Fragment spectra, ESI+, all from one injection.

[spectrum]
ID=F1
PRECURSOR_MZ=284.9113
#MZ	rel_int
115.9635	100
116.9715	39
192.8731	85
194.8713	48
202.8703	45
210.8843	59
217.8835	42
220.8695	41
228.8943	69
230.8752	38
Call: Likely inorganic or metal-containing ion. Elutes at 820 s.

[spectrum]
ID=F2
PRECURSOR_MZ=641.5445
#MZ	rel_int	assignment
115.0860	100	C5H11N2O+
129.1012	24	C6H13N2O+
347.3053	32	C22H39N2O+
356.2211	23
365.3159	58	C22H41N2O2+
366.3079	30
383.3272	41	C22H43N2O3+
384.3303	22
397.3416	26	C23H45N2O3+
641.5468	42	C37H73N2O6+ precursor
Call: Ion C37H73N2O6+, likely [M+H]+ of C37H72N2O6; structure open. Elutes at 826 s.
Possible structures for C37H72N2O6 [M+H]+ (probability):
CC(C)CCCCCCCCCCCC(CC(=O)NC(CCCN)C(=O)O)OC(=O)CC(O)CCCCCCCCCC(C)C (in silico): 0.10
CC(C)CCCCCCCCCCCC(O)CC(=O)NC(CCCN)C(=O)OC(CCCCCCCCCC(C)C)CC(=O)O (in silico): 0.04
something else: 0.86

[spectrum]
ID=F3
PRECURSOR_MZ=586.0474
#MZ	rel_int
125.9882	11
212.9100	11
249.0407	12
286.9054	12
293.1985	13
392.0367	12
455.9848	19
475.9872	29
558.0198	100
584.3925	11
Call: Losses from the precursor: C2H4 to 558.0198. No formula scored well. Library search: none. Elutes at 834 s.

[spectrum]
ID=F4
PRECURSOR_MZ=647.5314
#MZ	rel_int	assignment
120.0798	11
137.0692	87
302.1631	11
367.3062	11
405.3090	17	C22H42N2NaO3+
533.4466	11
534.4573	12	C33H60NO4+
629.5217	11	C37H70N2NaO4+ (loss of H2O)
645.4809	19
647.5319	100	C37H72N2NaO5+ precursor
Call: Tentatively 5-amino-2-(9-undecanoyloxyhenicosanoylamino)pentanoic acid, CCCCCCCCCCCCC(CCCCCCCC(=O)NC(CCCN)C(=O)O)OC(=O)CCCCCCCCCC or a related isomer (C37H72N2O5, [M+Na]+). Another ion of the same compound would help confirm this. Elutes at 820 s.

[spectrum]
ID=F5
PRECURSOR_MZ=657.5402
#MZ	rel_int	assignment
114.0542	12	C5H8NO2+
131.0824	100	C5H11N2O2+
149.0929	12	C5H13N2O3+
363.2982	10
381.3102	65	C22H41N2O3+
382.3131	22
399.3215	33	C22H43N2O4+
620.4245	16
639.5265	10	C37H71N2O6+ (loss of H2O)
657.5361	29	C37H73N2O7+ precursor
Call: Ion formula probably C37H73N2O7+. Elutes at 812 s.

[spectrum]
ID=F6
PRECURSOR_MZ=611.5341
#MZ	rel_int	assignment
107.0843	14	C8H11+
115.0874	100	C5H11N2O+
116.0710	20	C5H10NO2+
237.2194	20	C16H29O+
333.2860	16
351.3002	35	C21H39N2O2+
352.2852	30	C21H38NO3+
369.3115	21	C21H41N2O3+
609.3377	16
611.5329	26	C36H71N2O5+ precursor
Call: Likely NAOrn 15:0/16:0, CCCCCCCCCCCCCCC(=O)OC(CCCCCCCC)CCCCCCC(=O)NC(CCCN)C(=O)O or a close isomer (C36H70N2O5, [M+H]+). Elutes at 807 s.
Possible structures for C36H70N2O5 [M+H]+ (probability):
CCCCCCCCCCCCCCCCC(=O)OC(CCCCCC)CCCCCCC(=O)NC(CCCN)C(=O)O: 0.14
NAOrn 15:0/16:0, CCCCCCCCCCCCCCC(=O)OC(CCCCCCCC)CCCCCCC(=O)NC(CCCN)C(=O)O: 0.09
5-amino-2-(9-decanoyloxyhenicosanoylamino)pentanoic acid, CCCCCCCCCCCCC(CCCCCCCC(=O)NC(CCCN)C(=O)O)OC(=O)CCCCCCCCC: 0.08
5-amino-2-(9-undecanoyloxyicosanoylamino)pentanoic acid, CCCCCCCCCCCC(CCCCCCCC(=O)NC(CCCN)C(=O)O)OC(=O)CCCCCCCCCC: 0.06
5-amino-2-(9-dodecanoyloxynonadecanoylamino)pentanoic acid, CCCCCCCCCCCC(=O)OC(CCCCCCCCCC)CCCCCCCC(=O)NC(CCCN)C(=O)O: 0.06
something else: 0.57

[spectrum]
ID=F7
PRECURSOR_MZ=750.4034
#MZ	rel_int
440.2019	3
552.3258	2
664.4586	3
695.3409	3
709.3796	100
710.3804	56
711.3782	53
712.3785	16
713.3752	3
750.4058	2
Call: Candidate ion formulas, none certain: C46H56NO8+ (81% of fragment height). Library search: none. Elutes at 790 s.

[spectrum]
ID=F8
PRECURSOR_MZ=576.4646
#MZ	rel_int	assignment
105.9969	24	C2H4NO2S+
124.0062	26	C2H6NO3S+
175.0824	13
247.2020	15
291.2278	16
334.2414	100	C17H36NO3S+
335.2432	24
352.2471	27
353.2515	14
453.2057	14
Call: Tentatively Sulfobacin B, CC(C)CCCCCCCCCCCC(=O)NC(CS(=O)(=O)O)C(O)CCCCCCCCCCCC(C)C or a related isomer (C32H65NO5S, [M+H]+). Elutes at 816 s.
Possible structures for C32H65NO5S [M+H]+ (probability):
Sulfobacin B, CC(C)CCCCCCCCCCCC(=O)NC(CS(=O)(=O)O)C(O)CCCCCCCCCCCC(C)C: 0.43
something else: 0.57

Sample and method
Source given for the study: environmental samples
Mass spectrometer: maXis
Preparation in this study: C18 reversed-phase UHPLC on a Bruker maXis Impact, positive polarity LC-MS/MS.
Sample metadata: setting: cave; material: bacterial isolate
Study: Cave Bacteria Metabolic Profiling
Keywords: Cave Bacteria
